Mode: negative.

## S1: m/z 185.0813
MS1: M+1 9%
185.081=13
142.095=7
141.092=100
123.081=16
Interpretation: C9H13O4-; most likely C9H14O4 as [M-H]-. No structure assigned. A better scan would help confirm this. (p = 0.80). Retention time: 6.7 min. Energy setting: 35.
Peak assignments: 123.081 C8H11O- (loss of CH2O3) | 141.092 C8H13O2- (loss of CO2) | 185.081 C9H13O4- precursor
Candidates for C9H14O4 [M-H]-, with the chance of each: 1,1-Cyclopentanediacetic acid, O=C(O)CC1(CC(=O)O)CCCC1 7% | Gabapentin Related Compound E, O=C(O)CC1(C(=O)O)CCCCC1 4% | 3-(Carboxymethyl)-2,2-dimethylcyclobutanecarboxylic acid, CC1(C)C(CC(=O)O)CC1C(=O)O 3% | something else 86%

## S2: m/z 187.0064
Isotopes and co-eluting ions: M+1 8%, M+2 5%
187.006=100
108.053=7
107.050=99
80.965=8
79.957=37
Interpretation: Likely p-Cresol sulfate, Cc1ccc(OS(=O)(=O)O)cc1 (C7H8O4S, [M-H]-). Likely class: Organic sulfuric acids and derivatives. (p = 0.74). Retention time: 6.7 min. Energy setting: 35.
Peak assignments: 80.965 HO3S- | 107.050 C7H7O- (piece *Oc1ccc(C)cc1) | 187.006 C7H7O4S- precursor
Candidates for C7H8O4S [M-H]-, with the chance of each: p-Cresol sulfate, Cc1ccc(OS(=O)(=O)O)cc1 74% | o-cresol sulfate, Cc1ccccc1OS(=O)(=O)O 5% | something else 21%

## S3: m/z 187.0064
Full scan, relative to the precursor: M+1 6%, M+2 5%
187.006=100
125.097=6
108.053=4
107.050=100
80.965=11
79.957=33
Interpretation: Likely p-Cresol sulfate, Cc1ccc(OS(=O)(=O)O)cc1 (C7H8O4S, [M-H]-). Likely class: Organic sulfuric acids and derivatives. (p = 0.74). Retention time: 6.7 min. Energy setting: 35.
Peak assignments: 80.965 HO3S- | 107.050 C7H7O- (piece *Oc1ccc(C)cc1) | 187.006 C7H7O4S- precursor
Candidates for C7H8O4S [M-H]-, with the chance of each: p-Cresol sulfate, Cc1ccc(OS(=O)(=O)O)cc1 74% | o-cresol sulfate, Cc1ccccc1OS(=O)(=O)O 5% | something else 21%

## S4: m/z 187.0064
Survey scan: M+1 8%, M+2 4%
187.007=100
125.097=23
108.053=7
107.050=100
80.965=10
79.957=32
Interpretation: Likely p-Cresol sulfate, Cc1ccc(OS(=O)(=O)O)cc1 (C7H8O4S, [M-H]-). Likely class: Organic sulfuric acids and derivatives. (p = 0.73). Retention time: 6.7 min. Energy setting: 35.
Peak assignments: 80.965 HO3S- | 107.050 C7H7O- (piece *Oc1ccc(C)cc1) | 187.007 C7H7O4S- precursor
Candidates for C7H8O4S [M-H]-, with the chance of each: p-Cresol sulfate, Cc1ccc(OS(=O)(=O)O)cc1 73% | o-cresol sulfate, Cc1ccccc1OS(=O)(=O)O 5% | something else 22%

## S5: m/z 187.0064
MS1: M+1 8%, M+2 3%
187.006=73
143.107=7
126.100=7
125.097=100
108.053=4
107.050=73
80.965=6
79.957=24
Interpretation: C7H7O4S-; most likely C7H8O4S as [M-H]-. No structure assigned. Retention time: 6.7 min. Energy setting: 35.

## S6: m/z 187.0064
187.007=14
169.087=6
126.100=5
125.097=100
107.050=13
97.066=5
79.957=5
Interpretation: C7H7O4S-; most likely C7H8O4S as [M-H]-. No structure assigned. Much of the strong signal is not assigned to this ion. The spectrum may be mixed. Retention time: 6.8 min. Energy setting: 35.

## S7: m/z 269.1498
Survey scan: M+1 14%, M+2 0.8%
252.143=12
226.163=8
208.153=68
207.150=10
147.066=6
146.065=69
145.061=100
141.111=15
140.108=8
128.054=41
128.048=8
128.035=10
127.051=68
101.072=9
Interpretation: Tentatively the lipid FA 8:1 amide of glutamine (C13H22N2O4, [M-H]-). Much of the strong signal is not assigned to this ion. Retention time: 6.8 min. Energy setting: 35.

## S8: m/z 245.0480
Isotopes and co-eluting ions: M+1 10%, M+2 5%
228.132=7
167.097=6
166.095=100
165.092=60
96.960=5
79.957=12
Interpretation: C10H13O5S-; most likely C10H14O5S as [M-H]-. No structure assigned. Much of the strong signal is not assigned to this ion. Retention time: 6.8 min. Energy setting: 35.

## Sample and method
Instrument: Thermo Orbitrap Exploris 480
Preparation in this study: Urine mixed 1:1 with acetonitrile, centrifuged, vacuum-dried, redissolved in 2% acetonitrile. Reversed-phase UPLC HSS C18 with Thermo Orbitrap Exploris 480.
Run type: pooled QC
Run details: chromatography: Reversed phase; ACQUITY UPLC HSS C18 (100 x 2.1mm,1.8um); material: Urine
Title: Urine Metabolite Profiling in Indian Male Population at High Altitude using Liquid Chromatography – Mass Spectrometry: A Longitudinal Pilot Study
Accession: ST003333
